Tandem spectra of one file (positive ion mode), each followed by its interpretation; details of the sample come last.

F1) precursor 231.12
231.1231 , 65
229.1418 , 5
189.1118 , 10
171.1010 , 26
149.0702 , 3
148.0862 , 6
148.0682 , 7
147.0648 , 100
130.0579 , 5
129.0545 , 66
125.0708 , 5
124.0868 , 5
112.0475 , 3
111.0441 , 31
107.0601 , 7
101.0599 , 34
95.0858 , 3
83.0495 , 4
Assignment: By mass alone: 107.0601 C6H7N2+. No formula scored well. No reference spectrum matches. tR 10.1 min.

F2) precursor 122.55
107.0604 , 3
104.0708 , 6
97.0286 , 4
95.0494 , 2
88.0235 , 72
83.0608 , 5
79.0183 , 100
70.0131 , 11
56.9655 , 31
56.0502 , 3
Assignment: No formula scored well. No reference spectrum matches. tR 10.2 min.

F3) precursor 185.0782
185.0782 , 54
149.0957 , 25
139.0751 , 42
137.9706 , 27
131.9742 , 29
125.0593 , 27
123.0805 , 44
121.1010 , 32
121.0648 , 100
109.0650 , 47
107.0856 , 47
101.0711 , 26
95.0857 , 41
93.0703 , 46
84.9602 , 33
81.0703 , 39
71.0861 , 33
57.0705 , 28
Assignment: By mass alone: 71.0861 C5H11+, 57.0705 C4H9+. No formula scored well. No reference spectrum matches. tR 10.1 min.

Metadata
Source: Streptomyces griseoflavus
Acquired on: Q Exactive
Preparation in this study: LC-purified hormaomycin analysed on a Q Exactive mass spectrometer.
Strain: W384
Material: hormaomycin (LC purified)
Run type: standard
Method: Q Exactive
Data set: hormaomycin (Streptomyces griseoflavus W384)
